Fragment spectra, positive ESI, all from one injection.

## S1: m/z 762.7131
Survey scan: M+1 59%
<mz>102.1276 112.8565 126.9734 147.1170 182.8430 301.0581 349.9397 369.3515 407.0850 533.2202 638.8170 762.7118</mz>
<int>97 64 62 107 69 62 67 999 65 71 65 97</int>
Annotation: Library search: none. Formula: undetermined. It comes off at 796 s. Collision energy 21.

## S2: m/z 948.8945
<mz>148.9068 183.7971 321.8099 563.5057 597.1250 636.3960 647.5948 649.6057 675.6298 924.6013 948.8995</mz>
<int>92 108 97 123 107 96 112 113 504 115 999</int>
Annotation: Tentative composition C60H118NO6+. It comes off at 816 s. Collision energy 21.

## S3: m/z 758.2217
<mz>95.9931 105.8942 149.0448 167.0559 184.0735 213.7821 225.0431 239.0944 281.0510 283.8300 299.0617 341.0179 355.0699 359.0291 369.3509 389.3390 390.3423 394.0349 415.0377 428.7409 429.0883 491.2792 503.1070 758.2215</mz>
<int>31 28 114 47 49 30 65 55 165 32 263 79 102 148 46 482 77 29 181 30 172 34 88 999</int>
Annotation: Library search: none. Formula: undetermined. The spectrum may be mixed. It comes off at 824 s. Collision energy 21.

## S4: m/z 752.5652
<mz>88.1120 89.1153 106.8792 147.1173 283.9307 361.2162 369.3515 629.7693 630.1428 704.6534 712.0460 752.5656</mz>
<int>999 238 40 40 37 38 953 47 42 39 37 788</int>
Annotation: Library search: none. Tentative formulas, best first: C43H78NO9+ (53% of fragment height); C41H79NNaO9+ (53% of fragment height). The spectrum may be mixed. It comes off at 825 s. Collision energy 21.

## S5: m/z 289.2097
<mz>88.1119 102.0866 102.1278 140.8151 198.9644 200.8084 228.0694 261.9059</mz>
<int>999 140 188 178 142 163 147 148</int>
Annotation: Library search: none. Formula: undetermined. It comes off at 835 s. Collision energy 21.

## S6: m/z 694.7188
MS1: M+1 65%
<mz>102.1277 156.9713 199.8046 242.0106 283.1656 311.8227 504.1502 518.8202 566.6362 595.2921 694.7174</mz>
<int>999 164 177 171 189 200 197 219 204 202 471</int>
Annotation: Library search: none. Tentative formulas, best first: C44H92N3O2+ (29% of fragment height). It comes off at 839 s. Collision energy 21.

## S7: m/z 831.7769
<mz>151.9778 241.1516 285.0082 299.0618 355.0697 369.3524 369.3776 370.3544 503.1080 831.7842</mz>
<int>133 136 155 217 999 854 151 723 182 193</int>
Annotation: Reads as siloxane background ion. (p = 0.95). It comes off at 840 s. Collision energy 21.

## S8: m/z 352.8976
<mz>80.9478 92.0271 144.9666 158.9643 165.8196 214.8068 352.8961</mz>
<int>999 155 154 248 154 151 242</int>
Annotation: Reads as inorganic or metal-containing ion. (p = 0.65). It comes off at 841 s. Collision energy 21.

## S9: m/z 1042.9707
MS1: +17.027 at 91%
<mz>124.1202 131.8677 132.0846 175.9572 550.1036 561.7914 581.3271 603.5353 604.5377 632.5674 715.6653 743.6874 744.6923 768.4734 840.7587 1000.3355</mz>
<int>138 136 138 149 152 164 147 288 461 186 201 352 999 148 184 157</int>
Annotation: Tentative composition C67H128NO6+. This scan alone may not settle the call. It comes off at 856 s. Collision energy 21.

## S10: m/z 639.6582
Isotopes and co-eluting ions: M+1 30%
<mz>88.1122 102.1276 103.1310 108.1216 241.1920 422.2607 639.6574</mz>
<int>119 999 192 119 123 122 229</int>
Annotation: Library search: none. Formula: undetermined. It comes off at 857 s. Collision energy 21.

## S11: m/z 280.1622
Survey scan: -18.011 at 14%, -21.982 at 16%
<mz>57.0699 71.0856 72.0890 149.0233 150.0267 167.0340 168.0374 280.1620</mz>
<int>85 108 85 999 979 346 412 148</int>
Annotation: Tentatively MEHP, CCCCC(CC)COC(=O)c1ccccc1C(=O)O (C16H22O4, [M+H]+). Likely class: Benzene and substituted derivatives. What was isolated is the M+1 isotope of that ion. (p = 0.62). It comes off at 862 s. Collision energy 21.

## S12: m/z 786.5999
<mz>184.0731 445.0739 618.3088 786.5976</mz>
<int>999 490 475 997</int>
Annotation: Tentative composition C44H85NO8P+. (p = 0.83). It comes off at 873 s. Collision energy 21.
Assigned peaks: 786.5976 = C44H85NO8P+ precursor | 184.0731 = C5H15NO4P+

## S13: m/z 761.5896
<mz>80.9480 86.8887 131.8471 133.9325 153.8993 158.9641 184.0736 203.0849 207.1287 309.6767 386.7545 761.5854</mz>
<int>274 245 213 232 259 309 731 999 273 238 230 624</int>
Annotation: Likely the lipid PC 34:1 (C42H82NO8P, [M+H]+). What was isolated is the M+1 isotope of that ion. (p = 0.73). It comes off at 873 s. Collision energy 21.

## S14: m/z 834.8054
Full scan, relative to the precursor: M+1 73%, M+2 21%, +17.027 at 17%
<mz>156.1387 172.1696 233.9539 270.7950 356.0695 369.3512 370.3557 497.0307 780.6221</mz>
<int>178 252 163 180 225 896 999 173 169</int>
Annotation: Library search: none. Formula: undetermined. It comes off at 876 s. Collision energy 21.

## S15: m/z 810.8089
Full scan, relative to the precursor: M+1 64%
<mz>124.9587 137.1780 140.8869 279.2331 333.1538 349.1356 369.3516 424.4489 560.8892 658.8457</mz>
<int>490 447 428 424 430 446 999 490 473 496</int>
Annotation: Tentative composition C55H104NO2+. This scan alone may not settle the call. Some main peaks are unassigned, so the spectrum may be mixed. It comes off at 894 s. Collision energy 21.

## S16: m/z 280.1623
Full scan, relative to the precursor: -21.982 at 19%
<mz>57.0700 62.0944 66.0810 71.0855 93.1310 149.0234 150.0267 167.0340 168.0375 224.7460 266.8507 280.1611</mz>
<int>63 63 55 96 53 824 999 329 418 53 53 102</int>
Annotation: Composition C16H23O4+; not identified further. What was isolated is the M+1 isotope of that ion. It comes off at 906 s. Collision energy 21.

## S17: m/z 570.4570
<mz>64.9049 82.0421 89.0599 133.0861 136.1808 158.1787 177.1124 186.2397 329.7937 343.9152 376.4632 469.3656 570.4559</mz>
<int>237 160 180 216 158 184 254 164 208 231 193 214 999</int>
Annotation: Tentative composition C29H64NO9+. This spectrum alone may not be enough to confirm it. It comes off at 977 s. Collision energy 21.

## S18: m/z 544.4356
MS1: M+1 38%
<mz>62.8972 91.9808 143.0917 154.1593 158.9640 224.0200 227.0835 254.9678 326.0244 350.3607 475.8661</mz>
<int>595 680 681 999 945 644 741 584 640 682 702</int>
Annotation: Tentative composition C34H58NO4+. It comes off at 979 s. Collision energy 21.

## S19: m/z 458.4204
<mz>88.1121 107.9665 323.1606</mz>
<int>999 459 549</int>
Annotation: Tentative composition C27H56NO4+. It comes off at 1016 s. Collision energy 21.

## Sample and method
Sample origin: Homo sapiens; human cytomegalovirus
MS platform: Thermo Orbitrap Exploris 240
Treatment: HCMV infection with vehicle (water)
Time: 72 hours post infection
Strain: primary human foreskin fibroblasts (HFF)
Method: positive mode, reversed phase C18
Material: cultured primary fibroblast cells
Sample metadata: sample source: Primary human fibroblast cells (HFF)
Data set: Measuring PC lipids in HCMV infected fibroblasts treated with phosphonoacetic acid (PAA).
